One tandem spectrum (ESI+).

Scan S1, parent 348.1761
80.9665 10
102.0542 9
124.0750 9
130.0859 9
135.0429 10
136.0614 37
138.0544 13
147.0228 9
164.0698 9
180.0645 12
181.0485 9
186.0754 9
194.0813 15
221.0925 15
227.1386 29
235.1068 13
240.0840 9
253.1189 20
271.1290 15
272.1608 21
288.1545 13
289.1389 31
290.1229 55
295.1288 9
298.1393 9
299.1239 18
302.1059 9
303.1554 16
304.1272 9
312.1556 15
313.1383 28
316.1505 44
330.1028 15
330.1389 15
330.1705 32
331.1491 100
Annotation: Tentative formulas, best first: C15H30N3O2S2+ (score 0.11, explains 63%). Mass differences fit NH3 to 331.1491, H2O + NH3 to 313.1383, C2H4O2 to 288.1545. Fragments with one fitting formula: 138.0544 C7H8NO2+, 136.0614 C5H6N5+, 130.0859 C6H12NO2+, 124.0750 C7H10NO+, 102.0542 C4H8NO2+. Retention 0.9 min.

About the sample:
Source given for the study: environmental samples
Mass spectrometer: LTQ Orbitrap Elite
Study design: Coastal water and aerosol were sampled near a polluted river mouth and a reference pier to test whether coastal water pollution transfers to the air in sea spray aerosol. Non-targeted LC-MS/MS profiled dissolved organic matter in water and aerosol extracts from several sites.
Latitude and longitude as deposited: 32.54 N, 117.13 W
Site: Border Field
Material: seawater or river water
Setting: surf zone
Method: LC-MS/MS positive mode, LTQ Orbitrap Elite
Extract: PPL solid-phase extraction
Dataset: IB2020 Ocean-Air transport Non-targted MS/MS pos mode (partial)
